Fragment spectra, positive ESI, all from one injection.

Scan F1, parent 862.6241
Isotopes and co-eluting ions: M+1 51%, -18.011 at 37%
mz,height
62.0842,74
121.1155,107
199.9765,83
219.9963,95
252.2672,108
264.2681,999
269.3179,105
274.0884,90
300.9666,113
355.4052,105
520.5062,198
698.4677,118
Probably Hex2Cer 34:1;O2, C46H87NO13, as [M+H]+. It comes off at 9.8 min.
Assigned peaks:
- m/z 698.4677 C34H68NO13+
- m/z 520.5062 C34H66NO2+
- m/z 264.2681 C18H34N+
- m/z 252.2672 C17H34N+

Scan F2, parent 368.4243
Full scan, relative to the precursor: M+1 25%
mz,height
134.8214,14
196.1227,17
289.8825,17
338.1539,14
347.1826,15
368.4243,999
Ion formula probably C25H54N+. It comes off at 10.1 min.

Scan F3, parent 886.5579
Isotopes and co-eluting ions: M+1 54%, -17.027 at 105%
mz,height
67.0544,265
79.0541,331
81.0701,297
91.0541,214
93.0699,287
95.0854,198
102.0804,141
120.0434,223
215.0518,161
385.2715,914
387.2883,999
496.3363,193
C50H81NO10P+; most likely C50H80NO10P as [M+H]+. No structure assigned. Class: Glycerophospholipids. It comes off at 10.1 min.
Assigned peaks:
- m/z 387.2883 C25H39O3+
- m/z 385.2715 C18H42O6P+
- m/z 120.0434 C7H6NO+
- m/z 95.0854 C7H11+
- m/z 93.0699 C7H9+
- m/z 91.0541 C7H7+
- m/z 81.0701 C6H9+
- m/z 79.0541 C6H7+
- m/z 67.0544 C5H7+

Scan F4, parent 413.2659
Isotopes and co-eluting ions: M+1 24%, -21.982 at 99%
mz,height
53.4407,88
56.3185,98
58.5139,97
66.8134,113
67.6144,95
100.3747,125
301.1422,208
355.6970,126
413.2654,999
Ion formula probably C24H38NaO4+. A better scan would help confirm this. It comes off at 10.2 min.

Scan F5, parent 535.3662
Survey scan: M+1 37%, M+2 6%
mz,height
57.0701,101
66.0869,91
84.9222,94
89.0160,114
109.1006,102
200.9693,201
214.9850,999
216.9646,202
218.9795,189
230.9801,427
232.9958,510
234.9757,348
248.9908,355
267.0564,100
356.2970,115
By mass alone: 109.1006 C8H13+, 57.0701 C4H9+. It comes off at 10.4 min.

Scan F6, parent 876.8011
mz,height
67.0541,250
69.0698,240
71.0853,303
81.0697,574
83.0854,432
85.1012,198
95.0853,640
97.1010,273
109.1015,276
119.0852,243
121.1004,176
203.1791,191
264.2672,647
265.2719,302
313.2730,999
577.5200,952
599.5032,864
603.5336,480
Ion formula probably C55H106NO6+. The spectrum may be mixed. It comes off at 10.4 min.
Assigned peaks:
- m/z 603.5336 C39H71O4+
- m/z 577.5200 C37H69O4+
- m/z 313.2730 C19H37O3+
- m/z 264.2672 C18H34N+
- m/z 203.1791 C15H23+
- m/z 121.1004 C9H13+
- m/z 119.0852 C9H11+
- m/z 109.1015 C8H13+
- m/z 97.1010 C7H13+
- m/z 95.0853 C7H11+
- m/z 85.1012 C6H13+
- m/z 83.0854 C6H11+
- m/z 81.0697 C6H9+
- m/z 71.0853 C5H11+
- m/z 69.0698 C5H9+
- m/z 67.0541 C5H7+

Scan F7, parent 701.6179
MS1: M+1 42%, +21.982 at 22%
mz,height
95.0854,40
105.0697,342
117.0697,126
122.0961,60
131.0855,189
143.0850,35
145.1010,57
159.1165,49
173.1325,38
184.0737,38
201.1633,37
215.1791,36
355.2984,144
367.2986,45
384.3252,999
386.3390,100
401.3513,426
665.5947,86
Ion formula probably C44H81N2O4+. Class: Fatty Acyls. It comes off at 10.6 min.
Assigned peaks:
- m/z 665.5947 C44H77N2O2+
- m/z 401.3513 C26H45N2O+
- m/z 384.3252 C26H42NO+
- m/z 367.2986 C26H39O+
- m/z 355.2984 C25H39O+
- m/z 159.1165 C12H15+
- m/z 145.1010 C11H13+
- m/z 131.0855 C10H11+
- m/z 122.0961 C8H12N+
- m/z 117.0697 C9H9+
- m/z 105.0697 C8H9+
Possible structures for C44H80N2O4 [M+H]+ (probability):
- CCCCCCC(O)CCCCCCCCCCC(=O)NCc1cccc(CNC(=O)CCCCCCCCCCC(O)CCCCCC)c1 33%
- none of these 67%

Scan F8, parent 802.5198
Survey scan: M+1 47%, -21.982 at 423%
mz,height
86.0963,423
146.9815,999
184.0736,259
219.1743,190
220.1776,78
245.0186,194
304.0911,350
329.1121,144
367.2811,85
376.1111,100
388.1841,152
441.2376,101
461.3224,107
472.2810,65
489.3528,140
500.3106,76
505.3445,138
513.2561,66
By mass alone: 86.0963 C5H12N+. It comes off at 10.7 min.

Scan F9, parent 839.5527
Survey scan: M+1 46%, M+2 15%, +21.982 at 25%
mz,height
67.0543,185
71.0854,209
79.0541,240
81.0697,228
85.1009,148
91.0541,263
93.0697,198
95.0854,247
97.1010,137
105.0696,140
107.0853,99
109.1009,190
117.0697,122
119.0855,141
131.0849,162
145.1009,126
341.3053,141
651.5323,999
By mass alone: 145.1009 C11H13+, 131.0849 C10H11+, 119.0855 C9H11+, 117.0697 C9H9+, 109.1009 C8H13+, 107.0853 C8H11+, 105.0696 C8H9+, 97.1010 C7H13+, 95.0854 C7H11+, 93.0697 C7H9+, 91.0541 C7H7+, 85.1009 C6H13+, 81.0697 C6H9+, 79.0541 C6H7+, 71.0854 C5H11+, 67.0543 C5H7+. It comes off at 11.0 min.

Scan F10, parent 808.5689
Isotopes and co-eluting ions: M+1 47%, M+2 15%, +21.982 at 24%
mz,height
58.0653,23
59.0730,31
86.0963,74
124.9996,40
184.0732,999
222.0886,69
Tentatively CCCCCCCCCCCCCCCC(=O)OCC(COP(=O)([O-])OCC[N+](C)(C)C)OC(=O)CCCCCCCC1OOC(CCCCCCCC)O1 or a related isomer (C42H82NO11P, [M+H]+). It comes off at 11.2 min.
Assigned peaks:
- m/z 222.0886 C8H17NO4P+
- m/z 184.0732 C5H15NO4P+
- m/z 86.0963 C5H12N+

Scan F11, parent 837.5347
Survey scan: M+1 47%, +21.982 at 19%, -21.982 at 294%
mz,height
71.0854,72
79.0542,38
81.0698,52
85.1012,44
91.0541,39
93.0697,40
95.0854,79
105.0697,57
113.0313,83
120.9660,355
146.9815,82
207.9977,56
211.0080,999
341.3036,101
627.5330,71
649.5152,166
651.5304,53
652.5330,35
By mass alone: 105.0697 C8H9+, 95.0854 C7H11+, 81.0698 C6H9+, 71.0854 C5H11+. It comes off at 11.2 min.

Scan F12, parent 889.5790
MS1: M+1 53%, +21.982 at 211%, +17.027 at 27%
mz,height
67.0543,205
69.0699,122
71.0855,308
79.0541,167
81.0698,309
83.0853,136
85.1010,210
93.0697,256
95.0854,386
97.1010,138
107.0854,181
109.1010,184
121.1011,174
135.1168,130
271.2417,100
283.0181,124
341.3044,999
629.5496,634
A weak lead: PI 38:3, C47H85O13P, [M+H]+. It comes off at 11.2 min.
Assigned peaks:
- m/z 629.5496 C41H73O4+
- m/z 341.3044 C21H41O3+
- m/z 271.2417 C20H31+
- m/z 135.1168 C10H15+
- m/z 121.1011 C9H13+
- m/z 109.1010 C8H13+
- m/z 107.0854 C8H11+
- m/z 97.1010 C7H13+
- m/z 95.0854 C7H11+
- m/z 93.0697 C7H9+
- m/z 85.1010 C6H13+
- m/z 83.0853 C6H11+
- m/z 81.0698 C6H9+
- m/z 79.0541 C6H7+
- m/z 71.0855 C5H11+
- m/z 69.0699 C5H9+
- m/z 67.0543 C5H7+

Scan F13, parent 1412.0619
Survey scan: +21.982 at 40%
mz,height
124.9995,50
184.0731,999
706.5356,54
Ion formula probably C76H153N2O16P2+. It comes off at 11.3 min.
Assigned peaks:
- m/z 184.0731 C5H15NO4P+
- m/z 124.9995 C2H6O4P+

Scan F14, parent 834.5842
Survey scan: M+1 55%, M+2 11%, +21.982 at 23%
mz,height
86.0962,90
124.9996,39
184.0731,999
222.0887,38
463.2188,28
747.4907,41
A weak lead: PC 36:2;O3, C44H84NO11P, [M+H]+. It comes off at 11.4 min.
Assigned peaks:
- m/z 184.0731 C5H15NO4P+
- m/z 86.0962 C5H12N+

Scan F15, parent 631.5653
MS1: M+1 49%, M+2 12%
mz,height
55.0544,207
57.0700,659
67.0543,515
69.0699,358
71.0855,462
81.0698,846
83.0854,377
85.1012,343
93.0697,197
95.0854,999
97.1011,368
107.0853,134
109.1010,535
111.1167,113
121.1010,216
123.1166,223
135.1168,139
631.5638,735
C41H75O4+; most likely C41H76O5 as [M+H-H2O]+. No structure assigned. It comes off at 11.4 min.
Assigned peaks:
- m/z 631.5638 C41H75O4+ (precursor)
- m/z 135.1168 C10H15+
- m/z 123.1166 C9H15+
- m/z 121.1010 C9H13+
- m/z 111.1167 C8H15+
- m/z 109.1010 C8H13+
- m/z 107.0853 C8H11+
- m/z 97.1011 C7H13+
- m/z 95.0854 C7H11+
- m/z 93.0697 C7H9+
- m/z 85.1012 C6H13+
- m/z 83.0854 C6H11+
- m/z 81.0698 C6H9+
- m/z 71.0855 C5H11+
- m/z 69.0699 C5H9+
- m/z 67.0543 C5H7+
- m/z 57.0700 C4H9+
- m/z 55.0544 C4H7+

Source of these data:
Organism: Homo sapiens
MS platform: Thermo Q Exactive Orbitrap
Treatment: 13C3 serine tracer
Method: reversed phase C18, positive mode
Genotype: wild type
Material: lung cancer cells
Time: 24 hours
Strain: A549
Study: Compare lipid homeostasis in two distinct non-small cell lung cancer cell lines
